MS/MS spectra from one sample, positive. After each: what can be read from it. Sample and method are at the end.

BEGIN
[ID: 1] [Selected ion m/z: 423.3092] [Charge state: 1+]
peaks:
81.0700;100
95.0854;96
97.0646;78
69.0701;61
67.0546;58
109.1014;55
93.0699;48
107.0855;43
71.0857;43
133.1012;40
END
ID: C25H43O5+; most likely C25H42O5 as [M+H]+. No structure assigned. Retention time: 6.7 min.
Assigned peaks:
67.0546 C5H7+
69.0701 C5H9+
71.0857 C5H11+
81.0700 C6H9+
93.0699 C7H9+
95.0854 C7H11+
97.0646 C6H9O+
107.0855 C8H11+
109.1014 C8H13+

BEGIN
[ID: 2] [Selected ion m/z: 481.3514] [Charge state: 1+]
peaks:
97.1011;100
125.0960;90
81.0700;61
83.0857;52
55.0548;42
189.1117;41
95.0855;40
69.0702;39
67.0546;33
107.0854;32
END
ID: Tentative composition C28H49O6+. Retention time: 6.7 min.
Assigned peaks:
55.0548 C4H7+
67.0546 C5H7+
69.0702 C5H9+
81.0700 C6H9+
83.0857 C6H11+
95.0855 C7H11+
97.1011 C7H13+
107.0854 C8H11+
189.1117 C9H17O4+

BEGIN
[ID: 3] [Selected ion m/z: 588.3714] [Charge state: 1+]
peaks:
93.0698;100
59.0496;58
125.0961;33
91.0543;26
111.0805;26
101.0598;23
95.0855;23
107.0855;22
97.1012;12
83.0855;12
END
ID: Formula candidates: C30H54NO10+, score 0.20. Fragments with one fitting formula: 111.0805 C7H11O+, 107.0855 C8H11+, 101.0598 C5H9O2+, 97.1012 C7H13+, 95.0855 C7H11+, 93.0698 C7H9+, 91.0543 C7H7+, 83.0855 C6H11+, 59.0496 C3H7O+. Commonly read as 91.0543 (benzyl or tropylium), though other structures fit. Retention time: 6.8 min.

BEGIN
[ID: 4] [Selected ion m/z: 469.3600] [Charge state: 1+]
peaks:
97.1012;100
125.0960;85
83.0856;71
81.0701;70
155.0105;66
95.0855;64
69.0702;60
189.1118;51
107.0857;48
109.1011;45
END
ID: Fragments with one fitting formula: 109.1011 C8H13+, 107.0857 C8H11+, 97.1012 C7H13+, 95.0855 C7H11+, 83.0856 C6H11+, 81.0701 C6H9+, 69.0702 C5H9+. Retention time: 6.8 min.

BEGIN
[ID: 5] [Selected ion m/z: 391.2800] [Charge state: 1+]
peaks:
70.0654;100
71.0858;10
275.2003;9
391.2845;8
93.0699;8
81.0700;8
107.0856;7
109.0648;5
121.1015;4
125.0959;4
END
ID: Formula candidates: C19H39N2O6+, score 0.55. Assuming C19H39N2O6+: main product ions: 275.2003 C18H27O2+, 109.0648 C7H9O+, 107.0856 C8H11+, 93.0699 C7H9+, 81.0700 C6H9+, 71.0858 C5H11+, 70.0654 C4H8N+. Retention time: 6.9 min.

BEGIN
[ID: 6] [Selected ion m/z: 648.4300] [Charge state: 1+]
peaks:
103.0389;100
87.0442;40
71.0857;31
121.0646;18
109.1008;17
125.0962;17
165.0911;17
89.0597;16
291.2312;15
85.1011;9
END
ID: C33H62NO11+; most likely C33H58O11 as [M+NH4]+. No structure assigned. A better scan would help confirm this. Retention time: 6.9 min.
Candidates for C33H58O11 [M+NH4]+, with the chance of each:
CCCCCCCCCc1ccc(OCCOCCOCCOCCOCCOCCOCCOCCOCC(=O)O)cc1 (in silico) 0.08
CCC(C)CCC(CC)c1ccc(OCCOCCOCCOCCOCCOCCOCCOCCOCC(=O)O)cc1 0.03
other 0.89
Assigned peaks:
71.0857 C5H11+
85.1011 C6H13+
87.0442 C4H7O2+
89.0597 C4H9O2+
103.0389 C4H7O3+
109.1008 C8H13+
121.0646 C8H9O+
165.0911 C10H13O2+
291.2312 C19H31O2+

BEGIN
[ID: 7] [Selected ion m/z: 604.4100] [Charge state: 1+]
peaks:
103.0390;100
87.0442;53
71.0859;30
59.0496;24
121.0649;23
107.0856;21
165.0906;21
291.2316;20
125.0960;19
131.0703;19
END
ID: Formula candidates: C37H54N3O4+, score 0.32. Fragments with one fitting formula: 131.0703 C6H11O3+, 121.0649 C8H9O+, 107.0856 C8H11+, 103.0390 C4H7O3+, 87.0442 C4H7O2+, 71.0859 C5H11+, 59.0496 C3H7O+. Retention time: 6.9 min.

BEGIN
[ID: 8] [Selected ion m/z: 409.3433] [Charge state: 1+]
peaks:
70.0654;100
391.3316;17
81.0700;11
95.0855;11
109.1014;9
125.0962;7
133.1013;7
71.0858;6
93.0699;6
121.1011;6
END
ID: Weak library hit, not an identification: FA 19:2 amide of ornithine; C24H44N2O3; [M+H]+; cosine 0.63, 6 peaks. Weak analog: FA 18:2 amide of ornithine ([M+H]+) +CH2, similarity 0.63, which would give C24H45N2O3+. Formula candidates: C24H45N2O3+, score 0.86. If right, neutral C24H44N2O3, [M+H]+. Assuming C24H45N2O3+: main product ions: 391.3316 C24H43N2O2+, 109.1014 C8H13+, 95.0855 C7H11+, 93.0699 C7H9+, 81.0700 C6H9+, 71.0858 C5H11+, 70.0654 C4H8N+. Retention time: 6.9 min.

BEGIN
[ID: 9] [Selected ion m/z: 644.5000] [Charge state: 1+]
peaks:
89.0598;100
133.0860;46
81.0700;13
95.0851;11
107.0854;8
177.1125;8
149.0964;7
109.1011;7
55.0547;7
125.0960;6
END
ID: Fragments with one fitting formula: 109.1011 C8H13+, 107.0854 C8H11+, 95.0851 C7H11+, 89.0598 C4H9O2+, 81.0700 C6H9+, 55.0547 C4H7+. Commonly read as 89.0598 (polyethylene glycol unit), though other structures fit. Retention time: 6.9 min.

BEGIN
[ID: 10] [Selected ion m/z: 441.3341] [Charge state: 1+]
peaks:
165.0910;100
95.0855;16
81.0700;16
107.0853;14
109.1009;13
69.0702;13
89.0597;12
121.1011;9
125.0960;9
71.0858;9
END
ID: Tentative composition C29H45O3+. A better scan would help confirm this. Retention time: 6.9 min.
Candidates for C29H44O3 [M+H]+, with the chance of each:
Vatiquinone, CC(C)=CCCC(C)=CCCC(C)=CCCC(C)(O)CCC1=C(C)C(=O)C(C)=C(C)C1=O 0.33
13'-hydroxy-alpha-tocotrienol, CC(=CCCC(C)=CCCC(C)=CCCC1(C)CCc2c(C)c(O)c(C)c(C)c2O1)CO 0.10
CC(C)=CCCC(C)=CCCC(C)=CCCC1(C)CCc2c(CO)c(O)c(C)c(C)c2O1 0.05
other 0.52
Assigned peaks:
69.0702 C5H9+
71.0858 C5H11+
81.0700 C6H9+
95.0855 C7H11+
107.0853 C8H11+
109.1009 C8H13+
165.0910 C10H13O2+

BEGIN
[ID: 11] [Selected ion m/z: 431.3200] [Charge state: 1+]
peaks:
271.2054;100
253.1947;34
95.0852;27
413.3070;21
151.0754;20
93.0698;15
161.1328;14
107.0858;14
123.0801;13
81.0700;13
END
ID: Fragments with one fitting formula: 161.1328 C12H17+, 107.0858 C8H11+, 95.0852 C7H11+, 93.0698 C7H9+, 81.0700 C6H9+. Retention time: 7.0 min.

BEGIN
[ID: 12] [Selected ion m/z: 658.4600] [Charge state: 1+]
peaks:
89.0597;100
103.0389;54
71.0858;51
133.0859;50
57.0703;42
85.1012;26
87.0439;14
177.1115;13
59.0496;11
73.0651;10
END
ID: Fragments with one fitting formula: 103.0389 C4H7O3+, 89.0597 C4H9O2+, 87.0439 C4H7O2+, 85.1012 C6H13+, 73.0651 C4H9O+, 71.0858 C5H11+, 59.0496 C3H7O+, 57.0703 C4H9+. Commonly read as 89.0597 (polyethylene glycol unit), though other structures fit. Retention time: 7.0 min.

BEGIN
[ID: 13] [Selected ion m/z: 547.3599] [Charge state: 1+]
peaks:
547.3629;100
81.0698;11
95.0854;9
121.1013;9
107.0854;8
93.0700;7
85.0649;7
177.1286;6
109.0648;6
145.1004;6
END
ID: Tentative composition C27H56KO8+. This ion alone may not settle the call. Retention time: 7.3 min.
Assigned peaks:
81.0698 C6H9+
85.0649 C5H9O+
93.0700 C7H9+
95.0854 C7H11+
107.0854 C8H11+
109.0648 C7H9O+
145.1004 C11H13+
547.3629 C27H56KO8+ precursor

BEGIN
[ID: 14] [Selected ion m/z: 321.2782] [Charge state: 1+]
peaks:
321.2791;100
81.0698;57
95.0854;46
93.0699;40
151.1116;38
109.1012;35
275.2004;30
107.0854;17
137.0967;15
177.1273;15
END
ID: C21H37O2+; most likely C21H36O2 as [M+H]+. No structure assigned. Retention time: 7.4 min.
Assigned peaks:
81.0698 C6H9+
93.0699 C7H9+
95.0854 C7H11+
107.0854 C8H11+
109.1012 C8H13+
137.0967 C9H13O+ (loss of C12H24O)
151.1116 C10H15O+ (loss of C11H22O)
177.1273 C12H17O+ (loss of C9H20O)
321.2791 C21H37O2+ precursor

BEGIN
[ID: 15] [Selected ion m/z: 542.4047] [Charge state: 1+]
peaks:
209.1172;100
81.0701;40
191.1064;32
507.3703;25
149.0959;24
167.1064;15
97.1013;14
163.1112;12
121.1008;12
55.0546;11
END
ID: Formula candidates: C30H56NO7+, score 0.85. Assuming C30H56NO7+: main product ions: 507.3703 C30H51O6+, 209.1172 C12H17O3+, 191.1064 C12H15O2+, 167.1064 C10H15O2+, 163.1112 C11H15O+, 97.1013 C7H13+, 81.0701 C6H9+, 55.0546 C4H7+. Retention time: 7.7 min.

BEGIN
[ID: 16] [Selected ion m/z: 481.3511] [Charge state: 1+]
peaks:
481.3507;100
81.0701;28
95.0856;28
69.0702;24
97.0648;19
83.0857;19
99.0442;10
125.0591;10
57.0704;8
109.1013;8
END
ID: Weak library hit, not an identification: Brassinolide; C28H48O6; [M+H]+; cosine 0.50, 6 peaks. Formula candidates: C28H49O6+, score 0.83. If right, neutral C28H48O6, [M+H]+. Assuming C28H49O6+: main product ions: 125.0591 C7H9O2+, 109.1013 C8H13+, 99.0442 C5H7O2+, 97.0648 C6H9O+, 95.0856 C7H11+, 83.0857 C6H11+, 81.0701 C6H9+, 69.0702 C5H9+, 57.0704 C4H9+. Retention time: 8.2 min.

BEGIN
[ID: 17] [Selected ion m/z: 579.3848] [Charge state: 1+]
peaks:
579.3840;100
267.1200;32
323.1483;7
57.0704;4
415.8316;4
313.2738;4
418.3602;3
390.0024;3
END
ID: Tentative composition C31H56NaO8+. Retention time: 8.4 min.
Assigned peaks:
57.0704 C4H9+
267.1200 C12H20NaO5+
313.2738 C19H37O3+
579.3840 C31H56NaO8+ precursor

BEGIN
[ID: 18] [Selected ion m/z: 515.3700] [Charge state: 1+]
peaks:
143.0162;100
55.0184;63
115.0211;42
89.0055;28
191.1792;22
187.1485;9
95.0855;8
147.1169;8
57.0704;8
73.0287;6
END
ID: Fragments with one fitting formula: 147.1169 C11H15+, 95.0855 C7H11+, 73.0287 C3H5O2+, 57.0704 C4H9+, 55.0184 C3H3O+. Retention time: 8.6 min.

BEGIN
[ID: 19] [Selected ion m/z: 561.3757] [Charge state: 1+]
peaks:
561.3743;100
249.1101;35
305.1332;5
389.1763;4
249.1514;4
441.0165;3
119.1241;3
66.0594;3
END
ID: Tentative composition C31H54NaO7+. Retention time: 8.8 min.
Assigned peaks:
249.1101 C12H18NaO4+
561.3743 C31H54NaO7+ precursor

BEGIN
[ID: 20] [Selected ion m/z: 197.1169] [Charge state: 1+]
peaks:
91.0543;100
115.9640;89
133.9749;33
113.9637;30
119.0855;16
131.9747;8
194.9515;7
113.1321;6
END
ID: Tentative composition C11H17O3+. The call may need more than this one scan. Some main peaks are unassigned, so the spectrum may be mixed. Retention time: 8.9 min.

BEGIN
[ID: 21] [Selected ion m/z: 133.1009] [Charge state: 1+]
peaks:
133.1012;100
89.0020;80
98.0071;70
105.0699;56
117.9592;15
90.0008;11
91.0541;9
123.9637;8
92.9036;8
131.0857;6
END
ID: Composition C10H13+; not identified further. Some main peaks are unassigned, so the spectrum may be mixed. Retention time: 9.3 min.

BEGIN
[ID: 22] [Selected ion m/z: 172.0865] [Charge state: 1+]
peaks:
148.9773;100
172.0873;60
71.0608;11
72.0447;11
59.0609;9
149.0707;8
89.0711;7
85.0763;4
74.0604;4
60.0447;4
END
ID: Tentative composition C10H10N3+. This ion alone may not settle the call. Retention time: 11.8 min.

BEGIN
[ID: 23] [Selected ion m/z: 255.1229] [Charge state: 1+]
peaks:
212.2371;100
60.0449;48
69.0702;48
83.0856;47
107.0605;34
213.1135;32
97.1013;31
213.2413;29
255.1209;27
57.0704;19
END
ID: Tentative composition C13H19O5+. The call may need more than this one scan. Retention time: 11.8 min.

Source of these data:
Source: Homo sapiens
Mass spectrometer: Q Exactive
Preparation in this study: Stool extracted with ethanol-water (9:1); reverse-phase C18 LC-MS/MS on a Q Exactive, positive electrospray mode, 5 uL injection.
Time: visit 1
Material: stool
Extract: ethanol-water (9:1)
Treatment: sleep restriction/sleep loss
Method: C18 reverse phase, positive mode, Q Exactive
Title: ONR Primary - Stool
